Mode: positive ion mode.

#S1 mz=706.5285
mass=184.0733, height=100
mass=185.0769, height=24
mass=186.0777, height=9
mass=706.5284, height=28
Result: Likely the lipid PC 30:1 (C38H74NO8P, [M+H]+). What was isolated is the M+2 isotope of that ion. It comes off at 6.5 min. Collision energy 23.

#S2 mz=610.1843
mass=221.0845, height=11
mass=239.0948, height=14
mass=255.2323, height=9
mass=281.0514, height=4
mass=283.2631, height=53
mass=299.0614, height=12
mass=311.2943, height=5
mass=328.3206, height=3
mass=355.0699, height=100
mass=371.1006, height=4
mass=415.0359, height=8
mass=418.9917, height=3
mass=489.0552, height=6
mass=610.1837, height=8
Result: Likely siloxane background ion. The spectrum may be mixed. It comes off at 6.6 min. Collision energy 23.

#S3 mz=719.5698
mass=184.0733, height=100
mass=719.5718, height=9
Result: Likely formula C39H79N2O7P ([M+H]+, ion C39H80N2O7P+). It comes off at 6.5 min. Collision energy 23.
Fragment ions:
- 719.5718 C39H80N2O7P+ precursor
- 184.0733 C5H15NO4P+

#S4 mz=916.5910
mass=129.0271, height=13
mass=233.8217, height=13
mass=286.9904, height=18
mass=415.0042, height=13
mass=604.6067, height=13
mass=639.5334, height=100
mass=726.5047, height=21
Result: Best ion formula, uncertain: C48H87NO13P+. Another ion of the same compound would help confirm this. It comes off at 6.6 min. Collision energy 23.
Fragment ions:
- 726.5047 C40H73NO8P+
- 286.9904 C9H5NO10+•

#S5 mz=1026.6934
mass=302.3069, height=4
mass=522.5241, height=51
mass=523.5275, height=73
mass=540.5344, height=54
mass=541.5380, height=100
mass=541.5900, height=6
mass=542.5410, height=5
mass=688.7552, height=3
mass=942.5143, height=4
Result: Best ion formula, uncertain: C52H100NO18+. Some main peaks are unassigned, so the spectrum may be mixed. It comes off at 6.5 min. Collision energy 23.

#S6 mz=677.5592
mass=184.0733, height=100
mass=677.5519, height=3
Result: Likely the lipid SM 32:0;O2 (C37H77N2O6P, [M+H]+). It comes off at 6.7 min. Collision energy 23.
Fragment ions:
- 677.5519 C37H78N2O6P+ precursor
- 184.0733 C5H15NO4P+

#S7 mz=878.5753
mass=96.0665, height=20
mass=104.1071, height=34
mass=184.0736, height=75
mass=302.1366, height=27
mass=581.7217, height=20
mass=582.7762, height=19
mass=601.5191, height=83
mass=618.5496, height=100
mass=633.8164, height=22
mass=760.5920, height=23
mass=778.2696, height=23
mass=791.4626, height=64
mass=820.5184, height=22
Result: Best ion formula, uncertain: C45H85NO13P+. Another ion of the same compound would help confirm this. It comes off at 6.6 min. Collision energy 23.
Fragment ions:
- 760.5920 C42H82NO10+
- 601.5191 C39H69O4+
- 302.1366 C10H25NO7P+
- 184.0736 C5H15NO4P+

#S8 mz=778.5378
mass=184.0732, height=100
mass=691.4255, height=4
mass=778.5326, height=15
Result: Likely formula C44H76NO8P ([M+H]+, ion C44H77NO8P+). It comes off at 6.6 min. Collision energy 23.
Fragment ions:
- 778.5326 C44H77NO8P+ precursor
- 184.0732 C5H15NO4P+

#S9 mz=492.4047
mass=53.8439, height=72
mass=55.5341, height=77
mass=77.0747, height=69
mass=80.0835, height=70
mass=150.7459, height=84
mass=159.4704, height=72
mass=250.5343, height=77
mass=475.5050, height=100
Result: Best ion formula, uncertain: C30H54NO4+. A better scan would help confirm this. Some main peaks are unassigned, so the spectrum may be mixed. It comes off at 6.7 min. Collision energy 23.

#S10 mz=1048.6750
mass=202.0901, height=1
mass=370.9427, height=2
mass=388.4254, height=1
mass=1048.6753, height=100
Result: Best ion formula, uncertain: C52H99NNaO18+. Another ion of the same compound would help confirm this. It comes off at 6.5 min. Collision energy 23.

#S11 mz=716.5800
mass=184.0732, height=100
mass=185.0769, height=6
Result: Likely the lipid SM 35:2;O2 (C40H79N2O6P, [M+H]+). What was isolated is the M+1 isotope of that ion. The spectrum may be mixed. It comes off at 6.7 min. Collision energy 23.

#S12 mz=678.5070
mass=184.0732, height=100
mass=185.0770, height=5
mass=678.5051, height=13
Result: Likely the lipid PC 28:0 (C36H72NO8P, [M+H]+). It comes off at 6.6 min. Collision energy 23.
Fragment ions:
- 678.5051 C36H73NO8P+ precursor
- 184.0732 C5H15NO4P+

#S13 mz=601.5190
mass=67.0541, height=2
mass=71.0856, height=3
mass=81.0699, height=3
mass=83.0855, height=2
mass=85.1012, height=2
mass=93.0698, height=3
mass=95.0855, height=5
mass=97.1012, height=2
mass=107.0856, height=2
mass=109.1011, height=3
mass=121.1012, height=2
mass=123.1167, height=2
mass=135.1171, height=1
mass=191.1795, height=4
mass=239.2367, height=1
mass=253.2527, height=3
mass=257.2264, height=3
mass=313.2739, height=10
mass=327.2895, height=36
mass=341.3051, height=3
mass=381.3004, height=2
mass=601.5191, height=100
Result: Best ion formula, uncertain: C39H69O4+. It comes off at 6.6 min. Collision energy 23.
Fragment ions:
- 601.5191 C39H69O4+ precursor
- 381.3004 C23H41O4+
- 341.3051 C21H41O3+
- 327.2895 C20H39O3+
- 313.2739 C19H37O3+
- 257.2264 C19H29+
- 253.2527 C17H33O+
- 191.1795 C14H23+
- 135.1171 C10H15+
- 123.1167 C9H15+
- 121.1012 C9H13+
- 109.1011 C8H13+
- 107.0856 C8H11+
- 97.1012 C7H13+
- 95.0855 C7H11+
- 93.0698 C7H9+
- 85.1012 C6H13+
- 83.0855 C6H11+
- 81.0699 C6H9+
- 71.0856 C5H11+
- 67.0541 C5H7+

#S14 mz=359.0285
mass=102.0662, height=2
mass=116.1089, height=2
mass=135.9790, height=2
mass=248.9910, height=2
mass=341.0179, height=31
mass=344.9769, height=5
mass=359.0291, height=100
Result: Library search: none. No confident formula. Losses from the precursor: H2O to 341.0179. It comes off at 6.7 min. Collision energy 23.

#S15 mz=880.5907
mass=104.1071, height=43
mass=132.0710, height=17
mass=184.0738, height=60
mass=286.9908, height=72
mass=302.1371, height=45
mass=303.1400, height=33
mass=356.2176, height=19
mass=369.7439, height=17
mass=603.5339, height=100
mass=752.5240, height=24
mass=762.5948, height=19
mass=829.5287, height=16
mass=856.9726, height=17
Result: Best ion formula, uncertain: C45H87NO13P+. It comes off at 6.7 min. Collision energy 23.
Fragment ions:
- 752.5240 C42H75NO8P+
- 603.5339 C39H71O4+
- 302.1371 C10H25NO7P+
- 286.9908 C9H5NO10+•
- 184.0738 C5H15NO4P+

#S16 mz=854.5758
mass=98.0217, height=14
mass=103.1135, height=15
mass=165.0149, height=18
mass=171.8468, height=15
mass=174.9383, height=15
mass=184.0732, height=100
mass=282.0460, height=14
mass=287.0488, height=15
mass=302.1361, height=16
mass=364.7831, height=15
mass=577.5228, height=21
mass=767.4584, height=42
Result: Best ion formula, uncertain: C43H85NO13P+. It comes off at 6.6 min. Collision energy 23.
Fragment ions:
- 577.5228 C40H67NO+•
- 302.1361 C10H25NO7P+
- 184.0732 C5H15NO4P+

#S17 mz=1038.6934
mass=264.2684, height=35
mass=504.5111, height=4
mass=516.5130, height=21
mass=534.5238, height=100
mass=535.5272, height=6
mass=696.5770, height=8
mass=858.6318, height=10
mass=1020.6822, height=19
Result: The ion is C53H100NO18+. Some main peaks are unassigned, so the spectrum may be mixed. It comes off at 6.6 min. Collision energy 23.

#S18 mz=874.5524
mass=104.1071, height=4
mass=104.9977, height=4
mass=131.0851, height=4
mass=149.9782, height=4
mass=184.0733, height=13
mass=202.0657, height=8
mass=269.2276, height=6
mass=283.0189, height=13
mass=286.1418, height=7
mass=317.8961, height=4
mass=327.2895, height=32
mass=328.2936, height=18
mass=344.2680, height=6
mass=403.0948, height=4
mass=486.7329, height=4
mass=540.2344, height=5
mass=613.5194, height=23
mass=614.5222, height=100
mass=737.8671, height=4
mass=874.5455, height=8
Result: The ion is C46H82O13P+. What was isolated is the M+1 isotope of that ion. It comes off at 6.6 min. Collision energy 23.

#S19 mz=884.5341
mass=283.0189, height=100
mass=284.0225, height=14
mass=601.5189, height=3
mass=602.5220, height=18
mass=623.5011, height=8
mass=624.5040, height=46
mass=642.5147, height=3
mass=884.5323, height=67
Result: Likely the lipid PI 36:3 (C45H81O13P, [M+Na]+). What was isolated is the M+1 isotope of that ion. It comes off at 6.6 min. Collision energy 23.

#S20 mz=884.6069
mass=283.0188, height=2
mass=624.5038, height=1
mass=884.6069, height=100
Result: The ion is C46H87NNaO13+. Another ion of the same compound would help confirm this. It comes off at 6.5 min. Collision energy 23.

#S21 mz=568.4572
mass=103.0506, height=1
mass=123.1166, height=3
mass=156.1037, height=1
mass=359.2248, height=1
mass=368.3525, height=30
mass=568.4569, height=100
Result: Best ion formula, uncertain: C33H62NO6+. It comes off at 6.5 min. Collision energy 23.
Fragment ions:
- 568.4569 C33H62NO6+ precursor
- 368.3525 C23H46NO2+
- 123.1166 C9H15+

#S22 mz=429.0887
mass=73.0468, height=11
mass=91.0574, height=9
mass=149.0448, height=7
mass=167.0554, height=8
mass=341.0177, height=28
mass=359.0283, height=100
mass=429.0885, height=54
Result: Likely siloxane background ion. It comes off at 6.7 min. Collision energy 23.

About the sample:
Sample origin: Homo sapiens
Instrument: Thermo Orbitrap Exploris 240
This injection: material: cultured fibroblast cells; treatment: mock infection; time: 24 hours post infection; strain: HFF-hTERT fibroblasts; chromatography: Reversed phase; Phenomenex Kinetex C18 (100 x 2.1mm,2.6um)
Study: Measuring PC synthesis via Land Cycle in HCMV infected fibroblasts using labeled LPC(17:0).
